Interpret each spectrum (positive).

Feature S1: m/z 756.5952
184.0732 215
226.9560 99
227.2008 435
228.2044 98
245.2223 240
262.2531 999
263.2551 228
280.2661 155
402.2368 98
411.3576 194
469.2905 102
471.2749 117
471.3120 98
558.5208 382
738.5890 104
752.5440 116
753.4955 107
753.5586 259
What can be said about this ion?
Probably HexCer 37:2;O3, C43H81NO9, as [M+H]+. Confidence 0.74. It comes off at 695 s.
Peaks:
  738.5890 C43H80NO8+ (loss of H2O)
  558.5208 C37H68NO2+
  262.2531 C18H32N+
  227.2008 C14H27O2+
  184.0732 C9H12O4+•

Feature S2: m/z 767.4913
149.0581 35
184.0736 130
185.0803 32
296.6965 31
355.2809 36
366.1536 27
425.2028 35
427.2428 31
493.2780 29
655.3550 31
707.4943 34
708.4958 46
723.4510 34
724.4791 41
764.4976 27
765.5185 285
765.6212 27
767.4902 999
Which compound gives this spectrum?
No confident match or formula. It comes off at 463 s.

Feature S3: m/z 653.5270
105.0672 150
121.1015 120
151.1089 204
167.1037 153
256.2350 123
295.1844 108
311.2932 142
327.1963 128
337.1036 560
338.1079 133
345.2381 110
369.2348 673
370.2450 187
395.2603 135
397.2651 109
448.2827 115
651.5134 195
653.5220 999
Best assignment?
Fragments with one fitting formula: 121.1015 C9H13+. It comes off at 744 s.

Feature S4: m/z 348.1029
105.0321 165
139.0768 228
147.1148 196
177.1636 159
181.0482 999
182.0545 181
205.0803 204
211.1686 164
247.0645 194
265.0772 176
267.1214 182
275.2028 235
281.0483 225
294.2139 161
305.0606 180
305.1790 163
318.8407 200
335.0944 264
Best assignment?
Candidate ion formulas, none certain: C12H18N3O9+ 0.08. It comes off at 275 s.

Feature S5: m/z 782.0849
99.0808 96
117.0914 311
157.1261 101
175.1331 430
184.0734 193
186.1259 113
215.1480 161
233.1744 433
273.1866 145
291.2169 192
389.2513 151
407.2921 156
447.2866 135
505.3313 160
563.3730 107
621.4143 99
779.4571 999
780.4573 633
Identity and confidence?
Fragments with one fitting formula: 117.0914 C6H13O2+, 99.0808 C6H11O+. It comes off at 586 s.

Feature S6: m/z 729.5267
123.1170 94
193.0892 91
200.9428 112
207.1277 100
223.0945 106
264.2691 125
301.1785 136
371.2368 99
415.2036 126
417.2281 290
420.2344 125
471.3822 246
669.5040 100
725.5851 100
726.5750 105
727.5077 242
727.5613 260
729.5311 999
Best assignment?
Neutral losses: C2H4O2 to 669.5040. Fragments with one fitting formula: 123.1170 C9H15+. It comes off at 722 s.

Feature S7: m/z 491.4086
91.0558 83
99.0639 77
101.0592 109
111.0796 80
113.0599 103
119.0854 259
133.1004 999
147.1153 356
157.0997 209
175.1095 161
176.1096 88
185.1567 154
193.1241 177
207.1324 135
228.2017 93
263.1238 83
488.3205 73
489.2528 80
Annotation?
Best ion formula, uncertain: C31H55O4+. Confidence 0.70. It comes off at 651 s.
Peaks:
  133.1004 C10H13+
  119.0854 C9H11+
  113.0599 C6H9O2+
  111.0796 C7H11O+
  101.0592 C5H9O2+

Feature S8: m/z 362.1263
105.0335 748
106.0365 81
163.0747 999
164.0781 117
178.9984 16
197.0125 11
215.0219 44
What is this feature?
Not annotated. It comes off at 418 s.

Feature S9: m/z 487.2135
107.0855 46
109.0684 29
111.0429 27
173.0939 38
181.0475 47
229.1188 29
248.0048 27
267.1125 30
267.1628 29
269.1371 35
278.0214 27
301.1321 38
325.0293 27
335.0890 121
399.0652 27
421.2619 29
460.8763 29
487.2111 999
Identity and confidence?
Best ion formula, uncertain: C21H36NaO11+. It comes off at 220 s.

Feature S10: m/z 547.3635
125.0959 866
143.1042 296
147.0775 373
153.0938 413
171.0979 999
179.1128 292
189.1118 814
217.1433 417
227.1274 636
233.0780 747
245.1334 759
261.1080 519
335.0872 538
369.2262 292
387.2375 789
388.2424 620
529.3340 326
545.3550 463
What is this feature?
Fragments with one fitting formula: 125.0959 C8H13O+. It comes off at 355 s.

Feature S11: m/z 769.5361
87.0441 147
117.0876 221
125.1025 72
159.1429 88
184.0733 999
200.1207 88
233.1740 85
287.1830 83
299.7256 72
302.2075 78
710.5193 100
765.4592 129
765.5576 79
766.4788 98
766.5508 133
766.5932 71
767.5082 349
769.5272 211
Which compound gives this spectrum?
Fragments with one fitting formula: 87.0441 C4H7O2+. It comes off at 597 s.

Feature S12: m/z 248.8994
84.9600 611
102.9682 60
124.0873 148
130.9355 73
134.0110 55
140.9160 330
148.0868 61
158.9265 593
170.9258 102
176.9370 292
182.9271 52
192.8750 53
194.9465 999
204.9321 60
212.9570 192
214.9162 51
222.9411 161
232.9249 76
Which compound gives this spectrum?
Reads as inorganic or metal-containing ion. Confidence 0.65. It comes off at 810 s.

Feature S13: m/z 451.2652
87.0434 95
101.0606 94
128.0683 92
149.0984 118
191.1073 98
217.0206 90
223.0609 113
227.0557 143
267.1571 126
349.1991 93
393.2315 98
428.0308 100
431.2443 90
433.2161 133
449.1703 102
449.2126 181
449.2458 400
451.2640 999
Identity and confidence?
Fragments with one fitting formula: 87.0434 C4H7O2+. It comes off at 268 s.

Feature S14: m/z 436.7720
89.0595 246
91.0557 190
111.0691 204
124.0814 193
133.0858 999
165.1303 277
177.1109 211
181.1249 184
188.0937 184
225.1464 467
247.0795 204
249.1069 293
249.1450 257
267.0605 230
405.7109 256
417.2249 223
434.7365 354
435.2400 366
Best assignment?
Fragments with one fitting formula: 133.0858 C6H13O3+, 89.0595 C4H9O2+. Commonly read as 133.0858 (polyethylene glycol unit), 89.0595 (polyethylene glycol unit), though other structures fit. It comes off at 236 s.

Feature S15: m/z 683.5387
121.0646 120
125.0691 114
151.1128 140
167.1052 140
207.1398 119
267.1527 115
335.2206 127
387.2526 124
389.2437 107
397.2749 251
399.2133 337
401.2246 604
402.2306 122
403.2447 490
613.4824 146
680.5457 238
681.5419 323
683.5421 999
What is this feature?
Fragments with one fitting formula: 121.0646 C8H9O+. It comes off at 722 s.

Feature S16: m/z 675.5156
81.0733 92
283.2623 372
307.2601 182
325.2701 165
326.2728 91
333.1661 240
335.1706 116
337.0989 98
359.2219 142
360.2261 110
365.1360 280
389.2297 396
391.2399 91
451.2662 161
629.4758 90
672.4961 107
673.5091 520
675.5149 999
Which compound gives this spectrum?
Neutral losses: C2H6O to 629.4758. It comes off at 725 s.

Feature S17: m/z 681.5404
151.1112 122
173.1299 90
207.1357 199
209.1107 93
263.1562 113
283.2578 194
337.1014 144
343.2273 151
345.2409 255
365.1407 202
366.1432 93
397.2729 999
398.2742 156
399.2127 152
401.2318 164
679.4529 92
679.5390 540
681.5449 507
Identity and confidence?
Best ion formula, uncertain: C42H74NaO5+. It comes off at 732 s.

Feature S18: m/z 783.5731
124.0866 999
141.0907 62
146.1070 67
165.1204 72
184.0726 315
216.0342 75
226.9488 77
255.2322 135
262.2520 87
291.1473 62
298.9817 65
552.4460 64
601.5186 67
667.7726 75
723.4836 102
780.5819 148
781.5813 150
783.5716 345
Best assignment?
Fragments with one fitting formula: 141.0907 C8H13O2+, 124.0866 C6H10N3+. It comes off at 760 s.

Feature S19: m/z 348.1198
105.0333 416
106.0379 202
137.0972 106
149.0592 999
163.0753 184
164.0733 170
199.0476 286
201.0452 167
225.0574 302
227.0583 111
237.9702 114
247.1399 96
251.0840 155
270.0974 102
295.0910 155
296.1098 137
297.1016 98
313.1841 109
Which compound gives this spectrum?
Best ion formula, uncertain: C19H19NNaO4+. Confidence 0.56. It comes off at 386 s.
Peaks:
  163.0753 C10H11O2+
  149.0592 C9H9O2+
  105.0333 C7H5O+

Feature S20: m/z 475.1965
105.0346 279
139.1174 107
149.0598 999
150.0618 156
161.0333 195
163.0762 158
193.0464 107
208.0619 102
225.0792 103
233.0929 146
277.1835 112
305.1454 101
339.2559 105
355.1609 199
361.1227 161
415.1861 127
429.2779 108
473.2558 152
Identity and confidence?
Best ion formula, uncertain: C26H27N4O5+. This scan alone may not settle the call. It comes off at 360 s.

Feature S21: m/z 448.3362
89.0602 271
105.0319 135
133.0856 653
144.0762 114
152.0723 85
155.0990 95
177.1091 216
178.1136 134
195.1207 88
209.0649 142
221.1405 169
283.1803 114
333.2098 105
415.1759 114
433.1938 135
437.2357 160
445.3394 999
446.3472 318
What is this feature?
Fragments with one fitting formula: 144.0762 C5H10N3O2+, 133.0856 C6H13O3+, 89.0602 C4H9O2+. Commonly read as 133.0856 (polyethylene glycol unit), 89.0602 (polyethylene glycol unit), though other structures fit. It comes off at 457 s.

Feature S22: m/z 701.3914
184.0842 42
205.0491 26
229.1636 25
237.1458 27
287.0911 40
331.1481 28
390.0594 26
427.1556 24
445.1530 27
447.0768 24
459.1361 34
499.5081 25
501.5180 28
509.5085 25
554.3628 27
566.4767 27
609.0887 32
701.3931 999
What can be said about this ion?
Best ion formula, uncertain: C30H62NaO16+. This ion alone may not settle the call. It comes off at 226 s.

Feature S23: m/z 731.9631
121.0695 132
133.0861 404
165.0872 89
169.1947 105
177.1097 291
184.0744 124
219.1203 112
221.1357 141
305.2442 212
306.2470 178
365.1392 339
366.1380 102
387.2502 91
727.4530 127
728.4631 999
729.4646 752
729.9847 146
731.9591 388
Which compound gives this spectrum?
Fragments with one fitting formula: 169.1947 C12H25+, 133.0861 C6H13O3+. Commonly read as 133.0861 (polyethylene glycol unit), though other structures fit. It comes off at 436 s.

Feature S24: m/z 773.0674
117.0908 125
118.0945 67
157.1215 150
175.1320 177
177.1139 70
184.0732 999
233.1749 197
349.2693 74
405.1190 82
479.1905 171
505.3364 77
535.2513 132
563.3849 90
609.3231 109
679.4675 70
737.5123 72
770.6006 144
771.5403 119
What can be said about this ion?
Fragments with one fitting formula: 117.0908 C6H13O2+. It comes off at 591 s.

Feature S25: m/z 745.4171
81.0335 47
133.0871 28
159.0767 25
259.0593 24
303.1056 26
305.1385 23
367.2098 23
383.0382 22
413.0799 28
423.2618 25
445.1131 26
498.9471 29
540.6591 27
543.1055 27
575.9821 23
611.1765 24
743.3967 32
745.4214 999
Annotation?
Best ion formula, uncertain: C32H66NaO17+. This ion alone may not settle the call. It comes off at 227 s.

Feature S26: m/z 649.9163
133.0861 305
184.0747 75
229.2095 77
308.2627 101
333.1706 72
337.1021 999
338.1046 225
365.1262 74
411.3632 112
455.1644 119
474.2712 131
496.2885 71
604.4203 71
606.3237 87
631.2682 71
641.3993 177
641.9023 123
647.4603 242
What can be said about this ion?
Fragments with one fitting formula: 133.0861 C6H13O3+. Commonly read as 133.0861 (polyethylene glycol unit), though other structures fit. It comes off at 499 s.

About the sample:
Organism: Homo sapiens
MS platform: maXis
Study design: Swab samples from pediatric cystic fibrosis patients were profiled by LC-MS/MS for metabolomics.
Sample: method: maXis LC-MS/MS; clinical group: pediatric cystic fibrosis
Title: Pediatric CF samples
Tags: Cystic fibrosis, pediatric
